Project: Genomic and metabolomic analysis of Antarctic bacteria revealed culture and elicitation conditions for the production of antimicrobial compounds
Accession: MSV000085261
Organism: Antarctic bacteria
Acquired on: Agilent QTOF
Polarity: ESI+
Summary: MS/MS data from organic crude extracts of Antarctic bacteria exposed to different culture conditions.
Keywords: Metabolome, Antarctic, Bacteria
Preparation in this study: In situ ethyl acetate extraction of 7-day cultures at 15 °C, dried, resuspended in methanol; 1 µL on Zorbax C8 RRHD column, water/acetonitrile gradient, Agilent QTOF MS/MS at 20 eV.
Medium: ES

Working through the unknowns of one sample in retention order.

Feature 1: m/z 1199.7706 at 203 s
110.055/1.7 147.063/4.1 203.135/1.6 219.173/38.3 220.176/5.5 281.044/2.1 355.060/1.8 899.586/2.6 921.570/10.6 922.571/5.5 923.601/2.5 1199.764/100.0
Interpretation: [M+Na]+ of C73H108O12, probably Antioxidant 1010, CC(C)(C)c1cc(CCC(=O)OCC(COC(=O)CCc2cc(C(C)(C)C)c(O)c(C(C)(C)C)c2)(COC(=O)CCc2cc(C(C)(C)C)c(O)c(C(C)(C)C)c2)COC(=O)CCc2cc(C(C)(C)C)c(O)c(C(C)(C)C)c2)cc(C(C)(C)C)c1O. Class: Carboxylic acids and derivatives. (p = 0.88).
Candidates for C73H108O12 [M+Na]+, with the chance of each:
  0.88 Antioxidant 1010, CC(C)(C)c1cc(CCC(=O)OCC(COC(=O)CCc2cc(C(C)(C)C)c(O)c(C(C)(C)C)c2)(COC(=O)CCc2cc(C(C)(C)C)c(O)c(C(C)(C)C)c2)COC(=O)CCc2cc(C(C)(C)C)c(O)c(C(C)(C)C)c2)cc(C(C)(C)C)c1O
  0.12 not listed

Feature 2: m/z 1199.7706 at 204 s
73.047/2.5 219.173/40.5 220.176/2.6 221.183/2.3 259.169/2.0[C17H23O2+] 899.593/2.2 921.565/8.0 921.599/4.8 922.577/4.7 1199.768/100.0[C73H108NaO12+ precursor]
Interpretation: [M+Na]+ of C73H108O12, probably Antioxidant 1010, CC(C)(C)c1cc(CCC(=O)OCC(COC(=O)CCc2cc(C(C)(C)C)c(O)c(C(C)(C)C)c2)(COC(=O)CCc2cc(C(C)(C)C)c(O)c(C(C)(C)C)c2)COC(=O)CCc2cc(C(C)(C)C)c(O)c(C(C)(C)C)c2)cc(C(C)(C)C)c1O. (p = 0.87).
Candidates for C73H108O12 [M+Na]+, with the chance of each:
  0.87 Antioxidant 1010, CC(C)(C)c1cc(CCC(=O)OCC(COC(=O)CCc2cc(C(C)(C)C)c(O)c(C(C)(C)C)c2)(COC(=O)CCc2cc(C(C)(C)C)c(O)c(C(C)(C)C)c2)COC(=O)CCc2cc(C(C)(C)C)c(O)c(C(C)(C)C)c2)cc(C(C)(C)C)c1O
  0.13 not listed

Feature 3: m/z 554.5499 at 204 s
55.053/9.6[C4H7+] 57.069/100.0[C4H9+] 69.069/4.1[C5H9+] 70.064/25.5 71.084/18.4[C5H11+] 88.073/28.8 89.077/4.6 95.086/4.4[C7H11+] 106.086/4.1 311.296/5.1[C20H39O2+]
Interpretation: Tentative composition C35H72NO3+. (p = 0.88)

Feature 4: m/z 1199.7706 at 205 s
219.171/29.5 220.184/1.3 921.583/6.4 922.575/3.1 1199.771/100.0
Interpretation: [M+Na]+ of C73H108O12, probably Antioxidant 1010, CC(C)(C)c1cc(CCC(=O)OCC(COC(=O)CCc2cc(C(C)(C)C)c(O)c(C(C)(C)C)c2)(COC(=O)CCc2cc(C(C)(C)C)c(O)c(C(C)(C)C)c2)COC(=O)CCc2cc(C(C)(C)C)c(O)c(C(C)(C)C)c2)cc(C(C)(C)C)c1O. (p = 0.90).
Candidates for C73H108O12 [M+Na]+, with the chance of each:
  0.90 Antioxidant 1010, CC(C)(C)c1cc(CCC(=O)OCC(COC(=O)CCc2cc(C(C)(C)C)c(O)c(C(C)(C)C)c2)(COC(=O)CCc2cc(C(C)(C)C)c(O)c(C(C)(C)C)c2)COC(=O)CCc2cc(C(C)(C)C)c(O)c(C(C)(C)C)c2)cc(C(C)(C)C)c1O
  0.10 not listed

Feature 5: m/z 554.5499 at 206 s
55.053/15.9[C4H7+] 56.055/4.4 57.070/100.0[C4H9+] 58.072/4.5 67.053/4.7[C5H7+] 69.068/6.4[C5H9+] 70.064/48.8 71.085/15.3[C5H11+] 85.100/15.0[C6H13+] 88.074/31.6 95.086/4.6[C7H11+] 102.090/7.0 106.085/9.8
Interpretation: Tentative composition C35H72NO3+. (p = 0.88)

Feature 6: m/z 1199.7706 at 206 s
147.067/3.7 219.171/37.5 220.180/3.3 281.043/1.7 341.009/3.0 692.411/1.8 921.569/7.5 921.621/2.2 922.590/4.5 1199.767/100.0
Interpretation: [M+Na]+ of C73H108O12, probably Antioxidant 1010, CC(C)(C)c1cc(CCC(=O)OCC(COC(=O)CCc2cc(C(C)(C)C)c(O)c(C(C)(C)C)c2)(COC(=O)CCc2cc(C(C)(C)C)c(O)c(C(C)(C)C)c2)COC(=O)CCc2cc(C(C)(C)C)c(O)c(C(C)(C)C)c2)cc(C(C)(C)C)c1O. Class: Carboxylic acids and derivatives. A better scan would help confirm this. (p = 0.86).
Candidates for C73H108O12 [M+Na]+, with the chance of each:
  0.86 Antioxidant 1010, CC(C)(C)c1cc(CCC(=O)OCC(COC(=O)CCc2cc(C(C)(C)C)c(O)c(C(C)(C)C)c2)(COC(=O)CCc2cc(C(C)(C)C)c(O)c(C(C)(C)C)c2)COC(=O)CCc2cc(C(C)(C)C)c(O)c(C(C)(C)C)c2)cc(C(C)(C)C)c1O
  0.14 not listed

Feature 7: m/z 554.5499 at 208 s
55.055/8.5[C4H7+] 57.070/100.0[C4H9+] 67.052/9.4 70.064/46.2 71.085/15.6[C5H11+] 85.100/4.5[C6H13+] 88.074/37.7 95.084/9.0[C7H11+] 311.287/4.8
Interpretation: Tentative composition C35H72NO3+. (p = 0.88)

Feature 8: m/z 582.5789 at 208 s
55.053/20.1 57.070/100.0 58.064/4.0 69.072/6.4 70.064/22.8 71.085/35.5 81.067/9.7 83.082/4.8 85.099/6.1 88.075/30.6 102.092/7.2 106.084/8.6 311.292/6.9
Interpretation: Tentative formulas, best first: C37H76NO3+, score 0.77. Top candidate: [M+H]+ of C37H75NO3. Assuming C37H76NO3+: fragment formulas: 311.292 C20H39O2+, 102.092 C5H12NO+, 88.075 C4H10NO+, 85.099 C6H13+, 71.085 C5H11+, 70.064 C4H8N+, 58.064 C3H8N+, 57.070 C4H9+, 55.053 C4H7+.

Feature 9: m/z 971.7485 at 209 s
55.054/32.4[C4H7+] 58.072/18.0 67.056/23.8[C5H7+] 69.068/39.5[C5H9+] 81.069/67.6[C6H9+] 83.083/53.1 95.085/37.6[C7H11+] 97.100/24.8[C7H13+] 107.085/31.8[C8H11+] 119.084/27.6 320.216/18.7 321.239/18.7 337.231/100.0[C18H34NaO4+] 338.234/18.7 657.500/20.8 673.497/94.2 674.493/45.1 971.743/36.5[C57H104NaO10+ precursor]
Interpretation: Tentative composition C57H104NaO10+. (p = 0.65)

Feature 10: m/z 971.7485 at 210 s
55.054/53.7[C4H7+] 67.052/34.6 69.073/31.6 81.068/55.3 83.085/21.0[C6H11+] 95.084/31.5 97.098/36.1 105.067/21.7 109.098/19.9 133.099/24.9 135.113/21.0 147.120/19.6 337.237/52.7[C20H33O4+] 559.390/17.3[C32H56NaO6+] 657.496/28.6 673.487/100.0 674.493/40.4 971.745/17.5[C57H104NaO10+ precursor]
Interpretation: Tentative composition C57H104NaO10+.

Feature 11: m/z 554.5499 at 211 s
55.054/15.1[C4H7+] 57.033/5.3[C3H5O+] 57.070/100.0[C4H9+] 58.065/8.3 67.054/4.4[C5H7+] 70.065/23.3 71.085/33.6[C5H11+] 73.026/6.4 79.056/4.1[C6H7+] 81.068/7.9 85.100/7.0[C6H13+] 88.075/40.8 95.084/8.6[C7H11+] 106.085/7.3 311.289/5.8
Interpretation: Tentative composition C35H72NO3+. (p = 0.88)

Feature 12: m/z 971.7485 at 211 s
55.053/34.0[C4H7+] 67.054/15.2[C5H7+] 69.069/71.2[C5H9+] 81.068/100.0 83.085/22.5[C6H11+] 95.084/54.2 97.101/17.1[C7H13+] 123.115/21.4 147.121/15.6 321.233/19.3 337.233/70.3 657.506/34.6 658.491/15.8 658.519/17.2 673.495/97.8 674.499/40.2 675.501/21.2 971.742/29.3[C57H104NaO10+ precursor]
Interpretation: Tentative composition C57H104NaO10+. (p = 0.65)
